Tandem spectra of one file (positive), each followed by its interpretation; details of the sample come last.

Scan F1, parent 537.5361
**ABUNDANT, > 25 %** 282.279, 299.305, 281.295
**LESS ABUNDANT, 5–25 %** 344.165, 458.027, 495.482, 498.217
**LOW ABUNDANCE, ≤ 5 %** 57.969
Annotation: [M+H]+ of C34H68N2O2; probably N-[2-(hexadecanoylamino)ethyl]hexadecanamide, CCCCCCCCCCCCCCCC(=O)NCCNC(=O)CCCCCCCCCCCCCCC or a near isomer. Likely class: Fatty Acyls. Estimated probability 0.71. Retention 8.4 min.
Ranked candidates for C34H68N2O2 [M+H]+: N-[2-(hexadecanoylamino)ethyl]hexadecanamide, CCCCCCCCCCCCCCCC(=O)NCCNC(=O)CCCCCCCCCCCCCCC (0.71) | 2-hexyl-N-[2-(2-hexyldecanoylamino)ethyl]decanamide, CCCCCCCCC(CCCCCC)C(=O)NCCNC(=O)C(CCCCCC)CCCCCCCC (0.04) | not listed (0.25)
Peaks: 299.305: C18H39N2O+ | 282.279: C18H36NO+ | 281.295: C18H37N2+

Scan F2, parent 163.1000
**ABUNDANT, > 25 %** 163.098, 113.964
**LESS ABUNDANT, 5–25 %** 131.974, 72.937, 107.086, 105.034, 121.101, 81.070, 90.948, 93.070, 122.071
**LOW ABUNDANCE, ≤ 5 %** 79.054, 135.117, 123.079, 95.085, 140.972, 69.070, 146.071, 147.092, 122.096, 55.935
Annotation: Small ions: 121.101 C9H13+, 107.086 C8H11+, 93.070 C7H9+. Retention 8.4 min.

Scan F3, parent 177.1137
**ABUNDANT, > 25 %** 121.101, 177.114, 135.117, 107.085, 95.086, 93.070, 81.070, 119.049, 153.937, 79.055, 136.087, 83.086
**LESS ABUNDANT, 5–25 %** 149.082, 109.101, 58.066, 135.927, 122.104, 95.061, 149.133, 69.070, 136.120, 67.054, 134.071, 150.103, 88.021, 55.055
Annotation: Best ion formula, uncertain: C9H13N4+. Estimated probability 0.50. Retention 8.4 min.
Peaks: 177.114: precursor | 150.103: C8H12N3+ | 149.082: C7H9N4+ | 136.087: C7H10N3+ | 134.071: C7H8N3+ | 95.086: C7H11+ | 95.061: C5H7N2+ | 93.070: C7H9+ | 83.086: C6H11+ | 81.070: C6H9+ | 79.055: C6H7+ | 69.070: C5H9+ | 67.054: C5H7+ | 58.066: C3H8N+ | 55.055: C4H7+

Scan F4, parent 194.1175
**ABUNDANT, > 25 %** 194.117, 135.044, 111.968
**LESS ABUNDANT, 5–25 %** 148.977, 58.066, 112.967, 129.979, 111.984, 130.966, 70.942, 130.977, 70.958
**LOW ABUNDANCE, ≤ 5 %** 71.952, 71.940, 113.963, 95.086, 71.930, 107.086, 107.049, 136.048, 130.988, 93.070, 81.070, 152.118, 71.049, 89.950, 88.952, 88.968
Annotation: Likely formula C11H16NO2 ([M]+, ion C11H16NO2+). Retention 8.4 min.

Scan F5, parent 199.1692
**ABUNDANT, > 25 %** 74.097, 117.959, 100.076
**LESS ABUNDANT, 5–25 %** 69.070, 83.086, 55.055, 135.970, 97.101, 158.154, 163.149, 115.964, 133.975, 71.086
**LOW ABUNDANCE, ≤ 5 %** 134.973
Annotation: Likely formula C12H22O2 ([M+H]+, ion C12H23O2+). Much of the strong signal is not assigned to this ion. Retention 8.4 min.

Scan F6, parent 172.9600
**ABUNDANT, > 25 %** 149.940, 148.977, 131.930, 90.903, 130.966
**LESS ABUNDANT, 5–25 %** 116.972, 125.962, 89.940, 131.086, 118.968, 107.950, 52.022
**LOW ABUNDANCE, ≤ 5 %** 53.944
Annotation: Reads as inorganic or metal-containing ion. Estimated probability 0.80. Retention 8.4 min.

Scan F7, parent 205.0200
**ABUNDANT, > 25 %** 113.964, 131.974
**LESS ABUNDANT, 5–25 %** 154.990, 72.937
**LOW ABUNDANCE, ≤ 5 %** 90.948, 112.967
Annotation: Reads as inorganic or metal-containing ion. Estimated probability 0.80. Retention 8.5 min.

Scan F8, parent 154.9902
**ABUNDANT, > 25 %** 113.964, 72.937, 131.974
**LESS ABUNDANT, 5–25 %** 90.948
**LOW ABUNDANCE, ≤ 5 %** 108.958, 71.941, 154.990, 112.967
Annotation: Reads as inorganic or metal-containing ion. Estimated probability 0.80. Retention 8.5 min.

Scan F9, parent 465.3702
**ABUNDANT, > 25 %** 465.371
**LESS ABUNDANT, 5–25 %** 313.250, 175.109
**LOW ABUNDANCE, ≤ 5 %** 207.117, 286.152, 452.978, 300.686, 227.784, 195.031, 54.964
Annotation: Likely formula C30H50O2 ([M+Na]+, ion C30H50NaO2+). Retention 8.5 min.

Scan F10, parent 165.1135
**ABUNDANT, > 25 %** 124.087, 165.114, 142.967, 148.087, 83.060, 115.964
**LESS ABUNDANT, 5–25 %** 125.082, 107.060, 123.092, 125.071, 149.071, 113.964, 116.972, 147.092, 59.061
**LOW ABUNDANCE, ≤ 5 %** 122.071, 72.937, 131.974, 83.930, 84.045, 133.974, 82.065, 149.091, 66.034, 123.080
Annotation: Best ion formula, uncertain: C8H13N4+. Estimated probability 0.80. Retention 8.6 min.
Peaks: 165.114: precursor | 148.087: C8H10N3+ | 125.082: C5H9N4+ | 124.087: C6H10N3+ | 123.092: C7H11N2+ | 122.071: C6H8N3+ | 107.060: C6H7N2+ | 83.060: C4H7N2+ | 59.061: C2H7N2+

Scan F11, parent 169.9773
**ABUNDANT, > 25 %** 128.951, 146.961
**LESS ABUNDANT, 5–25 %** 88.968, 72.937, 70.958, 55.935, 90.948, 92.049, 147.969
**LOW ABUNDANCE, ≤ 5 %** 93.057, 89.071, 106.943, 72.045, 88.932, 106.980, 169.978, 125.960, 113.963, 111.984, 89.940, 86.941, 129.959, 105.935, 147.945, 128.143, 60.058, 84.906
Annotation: Reads as inorganic or metal-containing ion. Estimated probability 0.80. Retention 8.6 min.

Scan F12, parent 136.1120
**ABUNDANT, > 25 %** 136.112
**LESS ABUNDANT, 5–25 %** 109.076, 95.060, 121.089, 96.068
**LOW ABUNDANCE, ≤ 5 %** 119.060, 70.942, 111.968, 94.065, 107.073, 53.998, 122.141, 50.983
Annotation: Composition C9H14N+; not identified further. Retention 8.6 min.

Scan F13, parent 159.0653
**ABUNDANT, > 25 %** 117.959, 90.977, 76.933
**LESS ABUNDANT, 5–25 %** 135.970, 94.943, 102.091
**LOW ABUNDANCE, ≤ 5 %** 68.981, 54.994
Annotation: Reads as inorganic or metal-containing ion. Estimated probability 0.80. Retention 8.6 min.

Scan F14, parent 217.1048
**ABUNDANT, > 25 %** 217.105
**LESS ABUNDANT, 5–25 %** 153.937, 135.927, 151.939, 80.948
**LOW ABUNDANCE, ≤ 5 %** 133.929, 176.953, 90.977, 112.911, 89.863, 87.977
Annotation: Reads as inorganic or metal-containing ion. Estimated probability 0.80. Retention 8.6 min.

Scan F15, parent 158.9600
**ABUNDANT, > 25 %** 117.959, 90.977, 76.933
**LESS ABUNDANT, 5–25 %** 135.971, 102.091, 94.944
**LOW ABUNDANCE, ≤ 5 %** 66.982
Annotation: Reads as inorganic or metal-containing ion. Estimated probability 0.80. Retention 8.6 min.

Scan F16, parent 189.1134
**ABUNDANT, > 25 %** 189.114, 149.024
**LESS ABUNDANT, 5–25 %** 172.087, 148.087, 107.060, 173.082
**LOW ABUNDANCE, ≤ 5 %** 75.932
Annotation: Composition C10H13N4+; not identified further. Estimated probability 0.92. Retention 8.7 min.
Peaks: 189.114: precursor | 173.082: C9H9N4+ | 172.087: C10H10N3+ | 148.087: C8H10N3+ | 107.060: C6H7N2+

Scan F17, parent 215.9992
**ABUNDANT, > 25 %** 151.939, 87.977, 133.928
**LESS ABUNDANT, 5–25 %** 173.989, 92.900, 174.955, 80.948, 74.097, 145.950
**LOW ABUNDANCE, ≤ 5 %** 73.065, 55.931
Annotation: Reads as inorganic or metal-containing ion. Estimated probability 0.80. Retention 8.7 min.

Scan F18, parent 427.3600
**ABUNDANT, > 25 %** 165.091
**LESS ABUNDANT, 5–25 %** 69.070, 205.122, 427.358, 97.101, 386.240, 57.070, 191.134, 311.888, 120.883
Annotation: Likely formula C29H46O2 ([M+H]+, ion C29H47O2+). Likely class: Prenol lipids. Estimated probability 0.84. Retention 8.7 min.
Ranked candidates for C29H46O2 [M+H]+: CC(C)=CCCC(C)=CCCC(C)CCCC1(C)CCc2c(C)c(O)c(C)c(C)c2O1 (0.48) | not listed (0.52)
Peaks: 427.358: precursor | 205.122: C13H17O2+ | 165.091: C10H13O2+ | 97.101: C7H13+ | 69.070: C5H9+ | 57.070: C4H9+

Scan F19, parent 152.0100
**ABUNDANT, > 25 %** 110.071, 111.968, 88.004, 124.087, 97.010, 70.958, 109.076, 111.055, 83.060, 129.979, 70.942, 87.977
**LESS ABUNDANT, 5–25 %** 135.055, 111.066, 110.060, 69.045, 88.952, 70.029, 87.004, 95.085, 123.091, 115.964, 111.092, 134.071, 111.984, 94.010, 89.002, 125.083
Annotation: Small ions: 70.029 C3H4NO+. Retention 8.7 min.

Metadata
Source: Rattus norvegicus
Instrument: Q Exactive
Extract: 50% MeOH
Material: cecum
Method: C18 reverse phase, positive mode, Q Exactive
Setting: site NY
Project: CMI - SEED - Cecum Metabolomics
Tags: rat, cecum, SEED, CMI
Repository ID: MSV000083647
